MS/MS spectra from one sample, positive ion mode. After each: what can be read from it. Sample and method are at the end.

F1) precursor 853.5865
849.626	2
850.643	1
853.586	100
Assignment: Tentative composition C42H86NaO15+. Another ion of the same compound would help confirm this. Retention 420 s.

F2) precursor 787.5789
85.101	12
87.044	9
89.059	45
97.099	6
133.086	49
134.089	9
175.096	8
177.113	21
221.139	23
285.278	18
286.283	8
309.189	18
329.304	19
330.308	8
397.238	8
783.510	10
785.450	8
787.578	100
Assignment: Ion C40H83O14+, likely [M+H]+ of C40H82O14; structure open. Confidence 0.78. Retention 420 s.
Annotated peaks: 85.101 C6H13+ | 87.044 C4H7O2+ | 89.059 C4H9O2+ | 133.086 C6H13O3+ | 175.096 C8H15O4+ | 221.139 C10H21O5+ | 285.278 C18H37O2+ | 329.304 C20H41O3+ | 397.238 C25H33O4+ | 787.578 precursor
Candidates for C40H82O14 [M+H]+, with the chance of each: CCCCCCCCCCCCCCOCCOCCOCCOCCOCCOCCOCCOCCOCCOCCOCCOCCOCCO 0.35 | other 0.65

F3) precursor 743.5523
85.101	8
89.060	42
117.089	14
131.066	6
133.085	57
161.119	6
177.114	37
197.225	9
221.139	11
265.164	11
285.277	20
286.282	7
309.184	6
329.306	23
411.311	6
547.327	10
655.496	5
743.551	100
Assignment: Ion C38H79O13+, likely [M+H]+ of C38H78O13; structure open. Confidence 0.80. Retention 420 s.
Annotated peaks: 85.101 C6H13+ | 89.060 C4H9O2+ | 133.085 C6H13O3+ | 197.225 C14H29+ | 221.139 C10H21O5+ | 265.164 C12H25O6+ | 285.277 C18H37O2+ | 309.184 C21H25O2+ | 655.496 C34H71O11+ loss of C4H8O2 | 743.551 precursor
Candidates for C38H78O13 [M+H]+, with the chance of each: CCCCCCCCCCCCCCOCCOCCOCCOCCOCCOCCOCCOCCOCCOCCOCCOCCO 0.46 | other 0.54

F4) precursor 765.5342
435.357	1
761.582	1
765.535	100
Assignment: Tentative composition C38H78NaO13+. Another ion of the same compound would help confirm this. Retention 420 s.

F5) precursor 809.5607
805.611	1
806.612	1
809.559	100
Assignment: Tentative composition C40H82NaO14+. Another ion of the same compound would help confirm this. Retention 420 s.

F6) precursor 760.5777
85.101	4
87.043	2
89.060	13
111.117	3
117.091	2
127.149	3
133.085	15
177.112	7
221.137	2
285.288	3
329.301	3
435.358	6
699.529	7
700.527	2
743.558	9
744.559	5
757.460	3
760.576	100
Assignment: Tentative composition C38H82NO13+. This scan alone may not settle the call. Confidence 0.77. Retention 421 s.
Annotated peaks: 85.101 C6H13+ | 87.043 C4H7O2+ | 89.060 C4H9O2+ | 111.117 C8H15+ | 117.091 C6H13O2+ | 133.085 C6H13O3+ | 177.112 C8H17O4+ | 221.137 C10H21O5+ | 760.576 precursor
Candidates for C38H78O13 [M+NH4]+, with the chance of each: CCCCCCCCCCCCCCOCCOCCOCCOCCOCCOCCOCCOCCOCCOCCOCCOCCO 0.14 | other 0.86

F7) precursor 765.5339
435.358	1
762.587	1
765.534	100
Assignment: Tentative composition C38H78NaO13+. Another ion of the same compound would help confirm this. Retention 421 s.

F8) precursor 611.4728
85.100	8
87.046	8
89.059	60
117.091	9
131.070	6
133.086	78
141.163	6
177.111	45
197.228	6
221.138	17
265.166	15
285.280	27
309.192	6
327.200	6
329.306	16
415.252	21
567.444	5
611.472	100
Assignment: Likely CCCCCCCCCCCCCCOCCOCCOCCOCCOCCOCCOCCOCCOCCO or a close isomer (C32H66O10, [M+H]+). Confidence 0.72. Retention 423 s.
Annotated peaks: 85.100 C6H13+ | 89.059 C4H9O2+ | 117.091 C6H13O2+ | 131.070 C6H11O3+ | 133.086 C6H13O3+ | 141.163 C10H21+ | 177.111 C8H17O4+ | 221.138 C10H21O5+ | 327.200 C14H31O8+ | 415.252 C18H39O10+ loss of C14H28 | 567.444 C30H63O9+ loss of C2H4O | 611.472 precursor
Candidates for C32H66O10 [M+H]+, with the chance of each: CCCCCCCCCCCCCCOCCOCCOCCOCCOCCOCCOCCOCCOCCO 0.72 | other 0.28

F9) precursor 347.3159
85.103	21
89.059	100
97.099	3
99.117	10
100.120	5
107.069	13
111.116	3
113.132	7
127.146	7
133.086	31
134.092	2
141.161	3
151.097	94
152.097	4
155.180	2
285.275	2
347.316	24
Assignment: Likely 2-[2-(2-tetradecoxyethoxy)ethoxy]ethanol, CCCCCCCCCCCCCCOCCOCCOCCO or a close isomer (C20H42O4, [M+H]+). Confidence 0.72. Retention 430 s.
Annotated peaks: 99.117 C7H15+ | 107.069 C4H11O3+ | 113.132 C8H17+ | 151.097 C6H15O4+ loss of C14H28 | 347.316 precursor
Candidates for C20H42O4 [M+H]+, with the chance of each: 2-[2-(2-tetradecoxyethoxy)ethoxy]ethanol, CCCCCCCCCCCCCCOCCOCCOCCO 0.72 | other 0.28

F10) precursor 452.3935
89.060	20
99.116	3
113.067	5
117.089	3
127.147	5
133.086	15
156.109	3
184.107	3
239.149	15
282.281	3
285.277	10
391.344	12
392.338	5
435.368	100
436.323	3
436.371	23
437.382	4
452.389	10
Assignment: Tentative composition C24H54NO6+. This scan alone may not settle the call. Confidence 0.72. Retention 431 s.
Annotated peaks: 127.147 C9H19+ | 239.149 C10H23O6+ | 392.338 C21H46NO5+ loss of C3H8O | 435.368 C24H51O6+ loss of NH3 | 452.389 precursor
Candidates for C24H50O6 [M+NH4]+, with the chance of each: CCCCCCCCCCCCCCOCCOCCOCCOCCOCCO 0.25 | other 0.75

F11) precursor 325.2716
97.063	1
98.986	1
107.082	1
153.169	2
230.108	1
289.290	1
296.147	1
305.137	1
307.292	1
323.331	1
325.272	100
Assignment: The ion is C18H38NaO3+. Another ion of the same compound would help confirm this. Retention 432 s.

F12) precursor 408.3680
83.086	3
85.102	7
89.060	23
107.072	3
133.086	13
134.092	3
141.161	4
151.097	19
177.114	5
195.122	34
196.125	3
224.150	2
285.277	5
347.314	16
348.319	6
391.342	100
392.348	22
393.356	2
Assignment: Tentatively 2-[2-[2-(2-tetradecoxyethoxy)ethoxy]ethoxy]ethanol, CCCCCCCCCCCCCCOCCOCCOCCOCCO or a related isomer (C22H46O5, [M+NH4]+). Class: Organooxygen compounds. Confidence 0.61. Retention 432 s.
Annotated peaks: 151.097 C6H15O4+ | 195.122 C8H19O5+ | 347.314 C20H43O4+ loss of C2H7NO | 391.342 C22H47O5+ loss of NH3
Candidates for C22H46O5 [M+NH4]+, with the chance of each: 2-[2-[2-(2-tetradecoxyethoxy)ethoxy]ethoxy]ethanol, CCCCCCCCCCCCCCOCCOCCOCCOCCO 0.61 | other 0.39

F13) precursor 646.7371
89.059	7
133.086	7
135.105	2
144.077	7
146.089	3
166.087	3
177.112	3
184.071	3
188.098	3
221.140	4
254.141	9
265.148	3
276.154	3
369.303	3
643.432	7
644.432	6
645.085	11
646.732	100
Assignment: Small ions: 166.087 C9H12NO2+, 144.077 C5H10N3O2+, 133.086 C6H13O3+, 89.059 C4H9O2+. Retention 432 s.

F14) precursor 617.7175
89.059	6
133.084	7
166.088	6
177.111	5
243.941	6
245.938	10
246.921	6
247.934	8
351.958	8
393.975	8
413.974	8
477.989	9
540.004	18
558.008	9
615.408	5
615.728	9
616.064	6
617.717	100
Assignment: Likely inorganic or metal-containing ion. Confidence 0.80. Retention 434 s.

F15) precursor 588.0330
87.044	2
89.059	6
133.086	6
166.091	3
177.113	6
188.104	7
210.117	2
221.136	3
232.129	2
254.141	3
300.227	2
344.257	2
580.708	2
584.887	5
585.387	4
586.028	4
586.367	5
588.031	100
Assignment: Small ions: 133.086 C6H13O3+, 89.059 C4H9O2+, 87.044 C4H7O2+. Retention 435 s.

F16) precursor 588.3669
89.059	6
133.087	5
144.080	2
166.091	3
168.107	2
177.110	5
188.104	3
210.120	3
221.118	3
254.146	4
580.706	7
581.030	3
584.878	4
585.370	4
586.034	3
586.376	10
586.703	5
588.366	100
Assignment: Small ions: 144.080 C10H10N+, 89.059 C4H9O2+. Retention 436 s.

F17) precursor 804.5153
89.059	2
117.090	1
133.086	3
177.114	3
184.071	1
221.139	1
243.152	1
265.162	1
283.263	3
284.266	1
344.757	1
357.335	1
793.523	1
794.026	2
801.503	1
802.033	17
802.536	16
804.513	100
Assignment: Small ions: 133.086 C6H13O3+, 89.059 C4H9O2+. Retention 437 s.

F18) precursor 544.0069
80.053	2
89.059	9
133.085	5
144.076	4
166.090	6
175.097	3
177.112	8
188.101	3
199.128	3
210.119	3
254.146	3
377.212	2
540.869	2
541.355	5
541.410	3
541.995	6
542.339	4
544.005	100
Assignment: Small ions: 144.076 C5H10N3O2+, 89.059 C4H9O2+. Retention 438 s.

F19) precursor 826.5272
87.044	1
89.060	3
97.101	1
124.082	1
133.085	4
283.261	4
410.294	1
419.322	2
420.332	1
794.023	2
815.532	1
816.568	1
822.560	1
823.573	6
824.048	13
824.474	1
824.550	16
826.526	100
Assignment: Small ions: 97.101 C7H13+, 89.060 C4H9O2+, 87.044 C4H7O2+. Retention 438 s.

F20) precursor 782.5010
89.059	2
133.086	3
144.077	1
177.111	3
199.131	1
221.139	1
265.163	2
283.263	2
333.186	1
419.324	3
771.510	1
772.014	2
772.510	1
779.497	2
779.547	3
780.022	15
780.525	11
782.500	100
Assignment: Small ions: 133.086 C6H13O3+, 89.059 C4H9O2+. Retention 438 s.

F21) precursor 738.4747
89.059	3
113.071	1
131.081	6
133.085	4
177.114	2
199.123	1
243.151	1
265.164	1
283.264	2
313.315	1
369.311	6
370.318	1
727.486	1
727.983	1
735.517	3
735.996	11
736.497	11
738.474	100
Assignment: Small ions: 131.081 C5H11N2O2+, 113.071 C5H9N2O+, 89.059 C4H9O2+. Retention 440 s.

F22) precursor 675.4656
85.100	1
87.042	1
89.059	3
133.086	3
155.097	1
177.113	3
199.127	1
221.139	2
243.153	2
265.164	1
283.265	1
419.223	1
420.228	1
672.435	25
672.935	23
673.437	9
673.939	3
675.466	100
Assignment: Tentative composition C34H68NaO11+. Retention 441 s.

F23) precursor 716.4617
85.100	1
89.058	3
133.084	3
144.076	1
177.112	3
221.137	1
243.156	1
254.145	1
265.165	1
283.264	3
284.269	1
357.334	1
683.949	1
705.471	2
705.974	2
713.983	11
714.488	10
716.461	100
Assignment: Tentative composition C34H70NO12S+. This scan alone may not settle the call. Retention 442 s.

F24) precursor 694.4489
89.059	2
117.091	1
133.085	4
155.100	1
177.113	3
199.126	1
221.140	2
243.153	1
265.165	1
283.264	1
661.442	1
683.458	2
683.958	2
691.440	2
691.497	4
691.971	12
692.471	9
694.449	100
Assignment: Small ions: 89.059 C4H9O2+. Retention 443 s.

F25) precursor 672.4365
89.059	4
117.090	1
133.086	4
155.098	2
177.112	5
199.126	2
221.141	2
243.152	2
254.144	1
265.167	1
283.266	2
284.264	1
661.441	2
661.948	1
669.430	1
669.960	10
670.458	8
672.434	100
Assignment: Small ions: 133.086 C6H13O3+, 89.059 C4H9O2+. Retention 444 s.
